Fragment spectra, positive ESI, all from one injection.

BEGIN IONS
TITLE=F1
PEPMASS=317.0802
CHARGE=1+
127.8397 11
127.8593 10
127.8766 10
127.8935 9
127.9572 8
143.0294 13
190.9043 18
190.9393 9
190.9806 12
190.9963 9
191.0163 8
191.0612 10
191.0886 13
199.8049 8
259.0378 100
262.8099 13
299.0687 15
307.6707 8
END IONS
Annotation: Mass differences fit H2O to 299.0687. Tentative formulas, best first: C12H17N2O6S+ (37% of fragment height). Eluted at 4.4 min.

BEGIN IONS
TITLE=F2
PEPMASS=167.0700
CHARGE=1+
70.9210 8
97.0474 8
107.0843 9
121.0636 7 C8H9O+ loss of CH2O2
121.1007 12
125.0592 100 C7H9O2+ loss of C2H2O
127.8289 11
127.8490 9
127.8680 12
127.9164 8
127.9357 7
128.0772 7
139.0745 7 C8H11O2+ loss of CO
143.0273 13
149.0229 15
149.0591 16 C9H9O2+ loss of H2O
149.0956 24
156.9734 7
END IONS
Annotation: C9H11O3+; most likely C9H10O3 as [M+H]+. No structure assigned. Eluted at 4.5 min.

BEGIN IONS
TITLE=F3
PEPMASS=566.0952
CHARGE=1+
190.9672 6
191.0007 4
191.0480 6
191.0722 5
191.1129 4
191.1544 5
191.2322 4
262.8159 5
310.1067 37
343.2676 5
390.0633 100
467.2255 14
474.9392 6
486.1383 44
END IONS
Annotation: Mass differences fit SO3 to 486.1383, C6H8O6 to 390.0633. Eluted at 4.5 min.

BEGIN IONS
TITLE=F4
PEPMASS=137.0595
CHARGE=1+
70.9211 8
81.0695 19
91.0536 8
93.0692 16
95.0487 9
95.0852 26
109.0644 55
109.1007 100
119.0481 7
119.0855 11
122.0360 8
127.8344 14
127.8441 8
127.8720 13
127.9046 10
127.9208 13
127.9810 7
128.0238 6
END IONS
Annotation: Composition C8H9O2+; not identified further. A better scan would help confirm this. Some main peaks are unassigned, so the spectrum may be mixed. Eluted at 4.6 min.

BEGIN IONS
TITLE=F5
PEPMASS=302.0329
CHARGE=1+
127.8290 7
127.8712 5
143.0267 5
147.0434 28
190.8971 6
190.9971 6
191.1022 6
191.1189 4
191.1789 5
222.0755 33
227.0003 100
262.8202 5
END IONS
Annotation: Mass differences fit C2H5NO2 to 227.0003, SO3 to 222.0755. Tentative formulas, best first: C11H12NO7S+ (48% of fragment height). The first would be C11H11NO7S as [M+H]+. Under C11H12NO7S+: peaks explained: 227.0003 C9H7O5S+, 222.0755 C11H12NO4+, 147.0434 C9H7O2+. Eluted at 4.6 min.

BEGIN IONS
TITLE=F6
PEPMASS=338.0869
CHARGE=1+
127.8253 5
127.8445 7
127.8774 6
127.8932 5
127.9539 5
143.0305 7
162.0546 100 C9H8NO2+ loss of C6H8O6
190.8729 6
190.9142 12
190.9469 12
190.9835 32
191.0040 29
191.0275 14
191.0485 9
191.0778 5
191.1422 7
258.1118 6
262.8156 8
END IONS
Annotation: Best ion formula, uncertain: C15H16NO8+. A better scan would help confirm this. Eluted at 4.7 min.

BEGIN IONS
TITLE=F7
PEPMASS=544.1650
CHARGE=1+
143.0316 8
156.9784 5
177.0542 30 C10H9O3+
190.9426 5
190.9723 10
191.0007 5
191.0283 7
191.0473 5
191.0878 8
191.1642 6 C10H23O3+
191.1714 6
262.8149 8
307.6738 6
341.4152 5
343.2691 6
351.1064 100 C17H19O8+ loss of C6H11NO6
467.2248 15
474.9340 6
END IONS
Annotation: Best ion formula, uncertain: C23H30NO14+. Eluted at 4.7 min.

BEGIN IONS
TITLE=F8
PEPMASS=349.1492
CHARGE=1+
109.1010 6 C8H13+
111.0799 4 C7H11O+
127.8325 5
127.8756 4
137.0956 7 C9H13O+
143.0303 6
155.1063 33 C9H15O2+ loss of C6H10O7
173.1169 100 C9H17O3+ loss of C6H8O6
190.9111 5
190.9485 6
190.9973 6
191.1342 4
199.8020 4
262.8153 5
331.1397 27
343.2653 4
END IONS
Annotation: C15H25O9+; most likely C15H24O9 as [M+H]+. No structure assigned. Eluted at 4.8 min.

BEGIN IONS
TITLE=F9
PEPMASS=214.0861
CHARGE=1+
154.0647 22 C11H8N+ loss of C2H4O2
158.0269 5
168.0803 100 C12H10N+ loss of CH2O2
170.0959 7 C12H12N+ loss of CO2
172.0751 4 C11H10NO+ loss of C2H2O
196.0753 17 C13H10NO+ loss of H2O
END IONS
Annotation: C13H12NO2+; most likely C13H11NO2 as [M+H]+. No structure assigned. Eluted at 4.8 min.

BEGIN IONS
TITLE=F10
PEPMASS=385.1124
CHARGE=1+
127.8607 6
143.0371 7
190.8715 6
190.9105 5
190.9392 6
190.9612 5
190.9870 5
191.0195 5
191.0739 7
191.0979 5
191.1024 5
191.7738 7
209.0803 100 C11H13O4+ loss of C6H8O6
209.1279 9
262.8189 6
307.6863 6
343.2782 6
367.1016 42 C17H19O9+ loss of H2O
END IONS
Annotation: C17H21O10+; most likely C17H20O10 as [M+H]+. No structure assigned. Eluted at 4.9 min.
Candidates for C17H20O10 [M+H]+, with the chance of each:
O=C1CCC(Cc2cc(O)cc(OC3OC(C(=O)O)C(O)C(O)C3O)c2)O1, p=0.04
O=C1CCC(Cc2ccc(OC3OC(C(=O)O)C(O)C(O)C3O)c(O)c2)O1, p=0.04
O=C1CCC(Cc2ccc(O)c(OC3OC(C(=O)O)C(O)C(O)C3O)c2)O1, p=0.04
COc1cc(C=CC(C)=O)c(O)cc1OC1OC(C(=O)O)C(O)C(O)C1O, p=0.04
not listed, p=0.84

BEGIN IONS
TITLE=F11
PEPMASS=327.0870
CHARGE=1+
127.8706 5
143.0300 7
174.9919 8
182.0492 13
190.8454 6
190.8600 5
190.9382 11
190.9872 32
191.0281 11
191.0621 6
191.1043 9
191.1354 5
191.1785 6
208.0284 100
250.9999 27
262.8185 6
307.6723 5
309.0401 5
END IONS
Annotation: Best ion formula, uncertain: C13H20NaO6S+. Another ion of the same compound would help confirm this. Some main peaks are unassigned, so the spectrum may be mixed. Eluted at 4.9 min.

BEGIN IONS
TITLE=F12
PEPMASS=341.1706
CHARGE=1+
127.8459 5
127.8617 5
136.0753 21 C8H10NO+
143.0291 4
162.0547 18 C9H8NO2+ loss of C7H17NO4
180.0649 30 C9H10NO3+ loss of C7H15NO3
190.9748 6
191.0316 5
238.1068 29 C12H16NO4+ loss of C4H9NO2
264.0863 100 C13H14NO5+ loss of C3H11NO
282.0970 20 C13H16NO6+ loss of C3H9N
END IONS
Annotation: C16H25N2O6+; most likely C16H24N2O6 as [M+H]+. No structure assigned. Eluted at 4.9 min.

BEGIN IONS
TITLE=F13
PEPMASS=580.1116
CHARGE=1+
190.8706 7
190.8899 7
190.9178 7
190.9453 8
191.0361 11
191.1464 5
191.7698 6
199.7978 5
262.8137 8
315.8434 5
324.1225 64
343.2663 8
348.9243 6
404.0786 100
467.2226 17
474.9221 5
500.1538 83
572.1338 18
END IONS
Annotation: Mass differences fit SO3 to 500.1538, C6H8O6 to 404.0786. Tentative formulas, best first: C25H26NO13S+ (47% of fragment height). Eluted at 4.9 min.

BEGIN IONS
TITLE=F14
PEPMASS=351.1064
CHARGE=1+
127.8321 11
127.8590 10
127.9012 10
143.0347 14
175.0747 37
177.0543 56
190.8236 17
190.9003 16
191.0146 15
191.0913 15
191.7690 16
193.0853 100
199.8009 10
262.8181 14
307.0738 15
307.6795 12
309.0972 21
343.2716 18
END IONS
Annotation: Mass differences fit C6H8O6 to 175.0747. Tentative formulas, best first: C17H19O8+ (37% of fragment height). Eluted at 5.2 min.

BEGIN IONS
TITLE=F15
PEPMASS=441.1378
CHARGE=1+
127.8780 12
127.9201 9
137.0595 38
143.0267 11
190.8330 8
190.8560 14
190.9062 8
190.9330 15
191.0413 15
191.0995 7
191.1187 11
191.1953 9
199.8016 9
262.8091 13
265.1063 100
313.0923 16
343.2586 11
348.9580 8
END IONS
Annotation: Mass differences fit C6H8O6 to 265.1063. Eluted at 5.4 min.

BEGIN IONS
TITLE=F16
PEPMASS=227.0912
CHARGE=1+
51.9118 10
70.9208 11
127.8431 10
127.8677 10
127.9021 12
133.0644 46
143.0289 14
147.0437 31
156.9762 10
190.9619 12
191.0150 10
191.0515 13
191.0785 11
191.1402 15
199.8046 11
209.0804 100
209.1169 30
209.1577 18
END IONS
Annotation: Composition C11H15O5+; not identified further. Some main peaks are unassigned, so the spectrum may be mixed. Eluted at 5.6 min.

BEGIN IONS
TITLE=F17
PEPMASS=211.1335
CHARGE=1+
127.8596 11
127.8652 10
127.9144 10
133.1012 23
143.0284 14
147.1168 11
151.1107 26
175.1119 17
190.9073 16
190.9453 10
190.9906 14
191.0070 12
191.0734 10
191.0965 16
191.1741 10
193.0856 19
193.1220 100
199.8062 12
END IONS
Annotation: Mass differences fit H2O to 193.1220, 2 H2O to 175.1119, CH2O2 + H2O to 147.1168. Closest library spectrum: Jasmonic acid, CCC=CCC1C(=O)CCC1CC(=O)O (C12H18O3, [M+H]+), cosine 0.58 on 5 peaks; too weak to name it. Eluted at 5.6 min.

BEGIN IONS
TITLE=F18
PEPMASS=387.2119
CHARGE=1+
127.8309 8
127.8397 10
127.8512 9
127.8859 8
127.8967 9
143.0341 14
156.9803 10
190.8607 11
190.8991 16
190.9515 11
190.9715 8
191.0139 12
191.0819 13 C10H11N2O2+ loss of C8H20O5
191.7683 12
211.1798 100 C12H23N2O+ loss of C6H8O6
262.8153 11
307.6793 12
343.2711 12
END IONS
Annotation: Best ion formula, uncertain: C18H31N2O7+. Eluted at 5.7 min.

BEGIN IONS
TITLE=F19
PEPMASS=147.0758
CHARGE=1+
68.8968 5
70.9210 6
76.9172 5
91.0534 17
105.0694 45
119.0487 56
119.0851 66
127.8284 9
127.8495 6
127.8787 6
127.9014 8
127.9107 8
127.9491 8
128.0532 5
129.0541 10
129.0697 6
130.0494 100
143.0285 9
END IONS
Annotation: [M+H]+ of C5H10N2O3, probably Glutamine, NC(=O)CCC(N)C(=O)O. Some main peaks are unassigned, so the spectrum may be mixed. Eluted at 5.8 min.

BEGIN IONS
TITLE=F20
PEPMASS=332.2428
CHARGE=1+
127.8519 5
127.8860 5
127.9241 4
127.9637 4
135.1167 9 C10H15+ loss of C7H19NO5
143.0353 6
153.1270 36 C10H17O+ loss of C7H17NO4
190.9193 6
190.9601 5
190.9897 7
191.0373 4
191.1100 6
191.1859 5
191.7702 6
255.1585 100 C14H23O4+ loss of C3H11NO
262.8028 6
307.6864 5
314.1373 6
END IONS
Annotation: Best ion formula, uncertain: C17H34NO5+. Eluted at 5.9 min.

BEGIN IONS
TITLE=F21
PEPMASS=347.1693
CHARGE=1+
121.1009 8 C9H13+
139.1114 19 C9H15O+
140.1144 8
143.0318 6
185.1167 100 C10H17O3+ loss of C6H10O5
186.1199 53
190.9242 6
190.9616 6
203.1271 25 C10H19O4+ loss of C6H8O4
204.1312 13
262.8071 6
269.1377 39 C14H21O5+ loss of C2H6O3
270.1409 35
287.1483 21 C14H23O6+ loss of C2H4O2
288.1515 21
311.1496 9
329.1574 15
343.2595 7
END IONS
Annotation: C16H27O8+; most likely C16H26O8 as [M+H]+. No structure assigned. Eluted at 6.0 min.

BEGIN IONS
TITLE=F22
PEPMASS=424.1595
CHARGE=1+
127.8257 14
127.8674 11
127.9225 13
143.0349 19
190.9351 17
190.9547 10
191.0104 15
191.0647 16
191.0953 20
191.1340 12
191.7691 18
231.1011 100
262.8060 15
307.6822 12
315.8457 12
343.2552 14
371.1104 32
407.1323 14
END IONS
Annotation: Best ion formula, uncertain: C20H26NO9+. Eluted at 6.0 min.

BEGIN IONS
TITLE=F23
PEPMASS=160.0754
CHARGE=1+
70.9212 7
81.0331 9 C5H5O+ loss of C5H5N
118.0647 100 C8H8N+ loss of C2H2O
127.8383 6
127.8659 6
127.8797 7
127.9099 4
127.9255 6
127.9900 5
128.0002 4
132.0802 24 C9H10N+ loss of CO
133.0836 8
143.0363 8
END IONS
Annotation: C10H10NO+; most likely C10H9NO as [M+H]+. No structure assigned. Eluted at 6.1 min.
Candidates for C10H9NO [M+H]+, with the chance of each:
Indole-3-acetaldehyde, O=CCc1c[nH]c2ccccc12, p=0.11
not listed, p=0.89

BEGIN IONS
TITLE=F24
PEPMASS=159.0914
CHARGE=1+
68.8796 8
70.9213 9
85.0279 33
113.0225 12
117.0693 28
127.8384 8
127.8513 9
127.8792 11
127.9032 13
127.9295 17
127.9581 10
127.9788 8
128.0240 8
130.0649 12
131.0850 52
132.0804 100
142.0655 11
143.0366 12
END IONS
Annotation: C10H11N2+; most likely C10H10N2 as [M+H]+. No structure assigned. Eluted at 6.1 min.

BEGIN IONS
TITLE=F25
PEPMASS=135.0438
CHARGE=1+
79.0538 28 C6H7+ loss of C2O2
93.0695 9
107.0487 100 C7H7O+ loss of CO
107.0852 32
117.0695 10
END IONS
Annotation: C8H7O2+; most likely C8H6O2 as [M+H]+. No structure assigned. A better scan would help confirm this. Eluted at 6.2 min.

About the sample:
Sample origin: Homo sapiens
Instrument: LTQ Orbitrap
Treatment: bilberry (Vaccinium myrtillus) supplement
Time: 60 min
Method: positive ionization, DDA, LTQ Orbitrap
Material: urine
Title: FBMN Bilberry Blueberry Intervention Human Trial Urine
